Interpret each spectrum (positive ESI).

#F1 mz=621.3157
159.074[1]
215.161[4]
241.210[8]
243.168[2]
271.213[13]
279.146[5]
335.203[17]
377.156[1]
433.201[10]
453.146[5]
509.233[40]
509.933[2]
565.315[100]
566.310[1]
Ion formula C33H51O7P2+; adduct and structure open. This scan alone may not settle the call. Some main peaks are unassigned, so the spectrum may be mixed. Eluted at 57.9 min.

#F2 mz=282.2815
95.086[8] (C7H11+)
97.066[3] (C6H9O+)
97.102[14] (C7H13+)
100.077[7] (C5H10NO+)
109.102[7] (C8H13+)
111.081[5] (C7H11O+)
111.118[10] (C8H15+)
114.092[11] (C6H12NO+)
121.102[7] (C9H13+)
123.118[5] (C9H15+)
125.097[5] (C8H13O+)
125.133[3] (C9H17+)
128.108[8] (C7H14NO+)
135.118[9] (C10H15+)
139.113[4] (C9H15O+)
142.124[6] (C8H16NO+)
149.133[9] (C11H17+)
153.128[3] (C10H17O+)
156.139[5] (C9H18NO+)
163.149[5]
170.155[4] (C10H20NO+)
177.165[4]
184.171[4] (C11H22NO+ (loss of C7H14))
191.181[3]
226.218[3] (C14H28NO+ (loss of C4H8))
247.244[29] (C18H31+ (loss of H2O + NH3))
265.255[26] (C18H33O+ (loss of NH3))
282.281[100] (C18H36NO+ precursor)
Tentatively the lipid FA 18:1 amide (C18H35NO, [M+H]+). Confidence 0.50. Eluted at 57.8 min.

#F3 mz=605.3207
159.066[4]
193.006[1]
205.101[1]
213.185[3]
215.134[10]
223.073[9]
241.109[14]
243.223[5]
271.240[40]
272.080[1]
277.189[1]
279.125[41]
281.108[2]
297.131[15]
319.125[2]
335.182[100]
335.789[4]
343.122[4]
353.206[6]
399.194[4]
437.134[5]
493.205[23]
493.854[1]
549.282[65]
Ion formula C33H51O6P2+; adduct and structure open. This scan alone may not settle the call. Eluted at 57.9 min.

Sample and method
Sample origin: Mus musculus
Acquired on: LTQ Orbitrap Velos
Preparation in this study: Lipid extraction from about 2x10^5 dendritic cells; LC-MS in positive ion mode on an LTQ Orbitrap Velos.
This injection: treatment: West Nile virus wild type (WNV-NY); method: lipidomics, positive mode, LTQ Orbitrap Velos; time: 24 h; material: dendritic cells
Dataset: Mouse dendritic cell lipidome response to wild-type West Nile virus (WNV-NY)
